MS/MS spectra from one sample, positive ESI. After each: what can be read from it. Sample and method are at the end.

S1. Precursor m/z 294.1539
**abundant [33-100%]** 160.0602 [C6H10NO4+],132.0651 [C5H10NO3+]
**low abundance [0-8%]** 276.1433 [C12H22NO6+],161.0631,247.0916,114.0552 [C5H8NO2+],133.0672,88.0397
Interpretation: Ion C12H24NO7+, likely [M+H]+ of C12H23NO7; structure open. Class: Carboxylic acids and derivatives. It comes off at 0.5 min.

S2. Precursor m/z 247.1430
**abundant [33-100%]** 188.0717 [C11H10NO2+]
**less abundant [8-33%]** 247.1428 [C14H19N2O2+ precursor],146.0619
**low abundance [0-8%]** 143.0092,204.0262,90.9750,189.0753,189.0604
Interpretation: Composition C14H19N2O2+; not identified further. This scan alone may not settle the call. It comes off at 2.0 min.

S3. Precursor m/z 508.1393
**abundant [33-100%]** 198.0571 [C9H12NO2S+]
**less abundant [8-33%]** 508.1435 [C22H26N3O9S+ precursor],151.1009,168.1057,199.0556,180.0444,200.0574 [C5H14NO5S+]
**low abundance [0-8%]** 238.8498,320.9384,279.1340,317.9497,165.0202 [C5H9O4S+],402.8926,141.0168 [C6H5O4+],366.9839 [C13H7N2O9S+],198.0177,391.9244,185.0921 [C8H13N2O3+]
Interpretation: Best ion formula, uncertain: C22H26N3O9S+. It comes off at 2.1 min.
Candidates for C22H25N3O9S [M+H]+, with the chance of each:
  COc1c(C)cnc(CS(=O)c2nc3ccc(OC4OC(C(=O)O)C(O)C(O)C4O)cc3[nH]2)c1C (in silico) 0.14
  something else 0.86

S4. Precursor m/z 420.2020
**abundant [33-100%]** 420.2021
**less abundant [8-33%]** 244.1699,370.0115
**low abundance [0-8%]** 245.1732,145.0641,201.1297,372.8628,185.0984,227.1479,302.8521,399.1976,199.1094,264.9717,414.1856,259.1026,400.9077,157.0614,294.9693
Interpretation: [M+H]+ of C22H29NO7; a weak lead is O=C(O)C1OC(Oc2ccc3c(c2)C24CCCCC2C(C3)NCC4)C(O)C(O)C1O or something close to it. It comes off at 2.2 min.

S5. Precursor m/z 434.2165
**abundant [33-100%]** 434.2165 [C23H32NO7+ precursor]
**less abundant [8-33%]** 258.1853 [C17H24NO+]
**low abundance [0-8%]** 259.1891,201.1280 [C14H17O+],371.6844,347.8914,369.6961,432.1853,157.0523,202.1295,282.1311,195.9725,199.1127,355.0374,210.8781,204.8494
Interpretation: [M+H]+ of C23H31NO7; a weak lead is dextrorphan O-glucuronide, CN1CCC23CCCCC2C1Cc1ccc(OC2OC(C(=O)O)C(O)C(O)C2O)cc13 or something close to it. Class: Morphinans. It comes off at 2.2 min.
Candidates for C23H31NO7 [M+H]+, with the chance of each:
  dextrorphan O-glucuronide, CN1CCC23CCCCC2C1Cc1ccc(OC2OC(C(=O)O)C(O)C(O)C2O)cc13 0.66
  C[N+]1(C2OC(C(=O)[O-])C(O)C(O)C2O)CCC23CCCCC2C1Cc1ccc(O)cc13 (in silico) 0.03
  something else 0.31

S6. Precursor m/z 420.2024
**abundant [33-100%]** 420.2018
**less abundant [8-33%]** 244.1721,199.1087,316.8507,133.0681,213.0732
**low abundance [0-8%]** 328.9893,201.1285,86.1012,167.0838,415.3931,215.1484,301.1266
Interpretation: Best ion formula, uncertain: C22H30NO7+. It comes off at 2.2 min.

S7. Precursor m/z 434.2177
**abundant [33-100%]** 434.2173 [C23H32NO7+ precursor]
**less abundant [8-33%]** 258.1840 [C17H24NO+]
**low abundance [0-8%]** 201.1257 [C14H17O+],259.1871,199.1122 [C14H15O+],260.1919,391.6501,243.8103,257.9471
Interpretation: [M+H]+ of C23H31NO7; a weak lead is dextrorphan O-glucuronide, CN1CCC23CCCCC2C1Cc1ccc(OC2OC(C(=O)O)C(O)C(O)C2O)cc13 or something close to it. Class: Morphinans. It comes off at 2.2 min.
Candidates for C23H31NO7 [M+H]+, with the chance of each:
  dextrorphan O-glucuronide, CN1CCC23CCCCC2C1Cc1ccc(OC2OC(C(=O)O)C(O)C(O)C2O)cc13 0.68
  C[N+]1(C2OC(C(=O)[O-])C(O)C(O)C2O)CCC23CCCCC2C1Cc1ccc(O)cc13 (in silico) 0.03
  something else 0.29

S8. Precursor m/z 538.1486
**abundant [33-100%]** 198.0588
**less abundant [8-33%]** 168.1032 [C9H14NO2+],180.0479,341.0948,199.0604,151.0979 [C6H15O4+],195.0248,150.0927,538.1443 [C23H28N3O10S+ precursor]
**low abundance [0-8%]** 165.0266,136.0747 [C8H10NO+],181.0526,189.0912 [C12H13O2+],131.0537 [C6H11OS+],196.0210,523.2742,150.8199,343.0995
Interpretation: Best ion formula, uncertain: C23H28N3O10S+. It comes off at 2.2 min.

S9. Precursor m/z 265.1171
**abundant [33-100%]** 130.0492 [C5H8NO3+]
**less abundant [8-33%]** 129.0619,147.0731,86.0960 [C5H12N+],136.0807,131.0513
**low abundance [0-8%]** 249.0938,219.1185,101.0716 [C4H9N2O+],119.0536,91.0548 [C7H7+],83.0206,174.8997
Interpretation: [M+H]+ of C13H16N2O4; a weak lead is Phenylacetylglutamine, NC(=O)CCC(NC(=O)Cc1ccccc1)C(=O)O or something close to it. This scan alone may not settle the call. It comes off at 2.2 min.
Candidates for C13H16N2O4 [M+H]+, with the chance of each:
  Phenylacetylglutamine, NC(=O)CCC(NC(=O)Cc1ccccc1)C(=O)O 0.27
  something else 0.73

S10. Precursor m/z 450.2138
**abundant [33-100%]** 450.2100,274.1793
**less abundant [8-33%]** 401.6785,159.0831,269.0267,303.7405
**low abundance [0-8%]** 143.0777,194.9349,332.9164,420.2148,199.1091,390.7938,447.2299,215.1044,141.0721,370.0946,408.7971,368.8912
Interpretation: Best ion formula, uncertain: C23H32NO8+. This scan alone may not settle the call. It comes off at 2.3 min.

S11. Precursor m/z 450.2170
**abundant [33-100%]** 274.1814 [C17H24NO2+],360.1173,145.0499 [C6H9O4+],249.1375,274.1208
**less abundant [8-33%]** 292.9286,437.0338,307.0785 [C15H15O7+],183.1468,253.0777,345.9422,286.1348,406.9540,447.6636,213.0106,80.9513,247.9289
Interpretation: Best ion formula, uncertain: C23H32NO8+. This scan alone may not settle the call. It comes off at 2.3 min.
Candidates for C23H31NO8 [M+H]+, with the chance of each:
  CN1CCC23CCCCC2C1C(O)c1ccc(OC2OC(C(=O)O)C(O)C(O)C2O)cc13 0.08
  COc1cc(C=C2CCCCC2N2CCC2)ccc1OC1OC(C(=O)O)C(O)C(O)C1O 0.03
  something else 0.89

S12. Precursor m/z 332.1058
**abundant [33-100%]** 198.0584 [C9H12NO2S+ (piece *S(=O)Cc1ncc(C)c(OC)c1C)],151.0989
**less abundant [8-33%]** 168.1026 [C9H14NO2+],136.0757 [C8H10NO+ (piece *c1ncc(C)c(OC)c1C)],180.0478 [C9H10NOS+],199.0588
**low abundance [0-8%]** 135.0564 [C7H7N2O+ (piece *c1nc2ccc(O)cc2[nH]1)],200.0614,166.0864 [C9H12NO2+],332.1086 [C16H18N3O3S+ precursor],330.0888,169.1060,196.0462,200.0144,151.0712,122.0980,213.1013,283.0830
Interpretation: [M+H]+ of C16H17N3O3S, probably COc1c(C)cnc(CS(=O)c2nc3ccc(O)cc3[nH]2)c1C. It comes off at 2.4 min.
Candidates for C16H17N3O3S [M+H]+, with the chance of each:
  COc1c(C)cnc(CS(=O)c2nc3ccc(O)cc3[nH]2)c1C 0.73
  COc1c(C)cnc(CS(=O)c2nc3c([nH]2)C=CCC3=O)c1C 0.03
  something else 0.24

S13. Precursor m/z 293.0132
**abundant [33-100%]** 293.0124 [C9H10N4NaO2S2+ precursor]
**less abundant [8-33%]** 160.0593,132.0658,161.0685 [C7H10N2NaO+]
**low abundance [0-8%]** 199.9509,219.8634,274.0847
Interpretation: [M+Na]+ of C9H10N4O2S2, probably sulfamethizole, Cc1nnc(NS(=O)(=O)c2ccc(N)cc2)s1. Class: Benzene and substituted derivatives. This ion alone may not settle the call. It comes off at 2.5 min.

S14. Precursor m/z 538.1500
**abundant [33-100%]** 390.0858,343.1274
**less abundant [8-33%]** 344.1297,391.0844,495.1365,392.0819,214.0517,344.0994,360.1219,485.2469,166.0973 [C8H12N3O+],239.1057,495.9841
**low abundance [0-8%]** 391.0393,392.8888,110.0681,267.9952,390.0297
Interpretation: [M+H]+ of C23H27N3O10S; probably COc1ccc2nc(S(=O)Cc3ncc(COC4OC(C(=O)O)C(O)C(O)C4O)c(OC)c3C)[nH]c2c1 or a near isomer. It comes off at 2.5 min.
Candidates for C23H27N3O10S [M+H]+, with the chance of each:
  COc1ccc2nc(S(=O)Cc3ncc(COC4OC(C(=O)O)C(O)C(O)C4O)c(OC)c3C)[nH]c2c1 0.45
  something else 0.55

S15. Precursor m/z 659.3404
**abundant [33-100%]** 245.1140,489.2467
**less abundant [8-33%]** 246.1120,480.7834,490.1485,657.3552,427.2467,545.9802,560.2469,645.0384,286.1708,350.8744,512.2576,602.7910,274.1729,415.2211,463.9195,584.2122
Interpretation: Candidate ion formulas, none certain: C36H51O11+ (60% of fragment height). It comes off at 2.6 min.

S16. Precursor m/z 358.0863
**abundant [33-100%]** 358.0865 [C17H16N3O4S+ precursor]
**low abundance [0-8%]** 241.0984 [C14H13N2O2+],299.1017 [C16H15N2O4+],310.0824 [C16H12N3O4+],177.9939,212.0400,325.7014,151.0207 [C8H7OS+],310.0227,152.0736,343.0599,179.0249,210.0228 [C9H8NO3S+],300.1204,326.2862,270.0695 [C14H12N3OS+],230.8860,252.0543
Interpretation: Best ion formula, uncertain: C17H16N3O4S+. This scan alone may not settle the call. It comes off at 2.6 min.
Candidates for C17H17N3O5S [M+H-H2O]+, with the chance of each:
  COc1ccc2nc(S(=O)Cc3ncc(C(=O)O)c(OC)c3C)[nH]c2c1 0.30
  something else 0.70

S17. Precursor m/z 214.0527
**abundant [33-100%]** 214.0529 [C9H12NO3S+ precursor],196.0428 [C9H10NO2S+]
**less abundant [8-33%]** 197.0511,166.0802,187.9835
**low abundance [0-8%]** 182.0338,164.0317,157.0166,183.0867
Interpretation: Ion C9H12NO3S+, likely [M+H]+ of C9H11NO3S; structure open. This scan alone may not settle the call. It comes off at 2.6 min.
Candidates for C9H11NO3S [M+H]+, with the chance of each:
  COc1cc2c(cc1OC)S(=O)CN2 (in silico) 0.17
  something else 0.83

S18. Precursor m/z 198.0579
**abundant [33-100%]** 198.0594 [C9H12NO2S+ precursor],180.0458 [C9H10NOS+]
**less abundant [8-33%]** 181.0509
**low abundance [0-8%]** 150.0885,133.9695,91.0554 [C7H7+],181.9989,166.0351,84.9605,177.0255
Interpretation: Ion C9H12NO2S+, likely [M+H]+ of C9H11NO2S; structure open. This scan alone may not settle the call. It comes off at 2.8 min.

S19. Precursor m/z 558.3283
**abundant [33-100%]** 360.1904,263.1374
**less abundant [8-33%]** 361.1931,300.1475,340.8065,353.8998,360.2527
**low abundance [0-8%]** 382.9311,477.8684,219.0172,195.1157 [C15H15+],374.9594,445.7087,358.9919,442.1966 [C23H28N3O6+],476.0652,383.9182,496.9774
Interpretation: Best ion formula, uncertain: C29H44N5O6+. It comes off at 2.8 min.

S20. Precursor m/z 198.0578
**abundant [33-100%]** 198.0577 [C9H12NO2S+ precursor],180.0484 [C9H10NOS+]
**less abundant [8-33%]** 181.0553
**low abundance [0-8%]** 182.0487,150.0875,166.0329 [C8H8NOS+],83.0246,177.0267,115.9566,181.1208
Interpretation: Ion C9H12NO2S+, likely [M+H]+ of C9H11NO2S; structure open. It comes off at 2.8 min.

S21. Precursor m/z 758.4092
**abundant [33-100%]** 344.1806,758.4061 [C37H56N7O10+ precursor],227.0986 [C5H15N4O6+],588.3007
**less abundant [8-33%]** 589.3059,345.1920,491.2476,245.1369,199.1009,498.9387,448.8041,416.2567,229.1215,268.1725,391.1315,480.8659,754.3702,217.1317
Interpretation: Ion C37H56N7O10+, likely [M+H]+ of C37H55N7O10; structure open. Class: Carboxylic acids and derivatives. This scan alone may not settle the call. It comes off at 2.8 min.
Candidates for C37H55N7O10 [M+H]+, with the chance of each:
  CC(NC(=O)C(N)C(C)C)C(=O)N1CCCC1C(=O)NC(Cc1ccccc1)C(=O)N1CCCC1C(=O)NC(CCC(=O)O)C(=O)NC(C(=O)O)C(C)C (in silico) 0.18
  something else 0.82

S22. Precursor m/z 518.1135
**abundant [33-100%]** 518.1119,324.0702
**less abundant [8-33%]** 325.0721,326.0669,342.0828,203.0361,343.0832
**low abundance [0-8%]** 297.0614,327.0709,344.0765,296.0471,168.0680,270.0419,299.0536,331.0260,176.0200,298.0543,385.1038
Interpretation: [M+H]+ of C24H21ClFN3O7; a weak lead is 1-hydroxymidazolam beta-glucuronide, O=C(O)C1OC(OCc2ncc3n2-c2ccc(Cl)cc2C(c2ccccc2F)=NC3)C(O)C(O)C1O or something close to it. It comes off at 2.8 min.
Candidates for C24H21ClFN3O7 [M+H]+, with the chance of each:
  1-hydroxymidazolam beta-glucuronide, O=C(O)C1OC(OCc2ncc3n2-c2ccc(Cl)cc2C(c2ccccc2F)=NC3)C(O)C(O)C1O 0.65
  4-hydroxymidazolam beta-glucuronide, Cc1ncc2n1-c1ccc(Cl)cc1C(c1ccccc1F)=NC2OC1OC(C(=O)O)C(O)C(O)C1O 0.05
  something else 0.30

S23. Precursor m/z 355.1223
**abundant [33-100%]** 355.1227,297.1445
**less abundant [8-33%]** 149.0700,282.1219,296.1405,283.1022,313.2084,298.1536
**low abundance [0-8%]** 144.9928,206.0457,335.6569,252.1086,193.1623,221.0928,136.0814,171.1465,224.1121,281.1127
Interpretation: Best ion formula, uncertain: C17H20N2NaO5+. This ion alone may not settle the call. It comes off at 2.9 min.

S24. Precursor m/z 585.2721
**abundant [33-100%]** 585.2688 [C33H37N4O6+ precursor],299.1389,568.2324
**less abundant [8-33%]** 286.1221 [C20H16NO+],570.2547,569.2487,239.1189 [C15H15N2O+],301.1503 [C12H21N4O5+],212.1105,221.8709,148.0032,272.1136 [C12H18NO6+],159.1004 [C8H15O3+],174.0910 [C11H12NO+],258.9532,267.1078 [C11H15N4O4+],487.6926,495.2197
Interpretation: Best ion formula, uncertain: C33H37N4O6+. This scan alone may not settle the call. It comes off at 2.9 min.
Candidates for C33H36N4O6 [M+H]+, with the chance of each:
  C=CC1=C(C)C(=O)NC1=Cc1[nH]c(Cc2[nH]c(C=C3NC(=O)C(C)=C3C=C)c(C)c2CCC(=O)O)c(CCC(=O)O)c1C 0.06
  C=Cc1c(Cc2[nH]c(C=C3NC(=O)C(CCC(=O)O)=C3C)c(C)c2C=C)[nH]c(C=C2NC(=O)C(CCC(=O)O)=C2C)c1C 0.03
  C=Cc1c(Cc2[nH]c(C=C3NC(=O)C(C)=C3CCC(=O)O)c(C)c2C=C)[nH]c(C=C2NC(=O)C(C)=C2CCC(=O)O)c1C 0.03
  something else 0.88

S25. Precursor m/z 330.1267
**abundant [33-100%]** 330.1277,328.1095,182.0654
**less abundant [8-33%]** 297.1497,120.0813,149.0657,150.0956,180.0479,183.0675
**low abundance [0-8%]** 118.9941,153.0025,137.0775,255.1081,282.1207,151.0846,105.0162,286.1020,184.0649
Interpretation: Best ion formula, uncertain: C17H20N3O2S+. It comes off at 2.9 min.

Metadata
Sample origin: Homo sapiens
Acquired on: maXis
Study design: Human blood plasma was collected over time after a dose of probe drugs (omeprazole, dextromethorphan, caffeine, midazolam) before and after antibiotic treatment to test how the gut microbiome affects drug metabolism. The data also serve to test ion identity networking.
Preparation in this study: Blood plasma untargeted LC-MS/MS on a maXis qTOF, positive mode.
Clinical group: after antibiotics
Material: blood plasma
Time: 120 min after dosing
Method: LC-MS/MS positive mode maXis
Treatment: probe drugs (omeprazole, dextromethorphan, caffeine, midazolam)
Study: INN - Drug Metabolism Blood
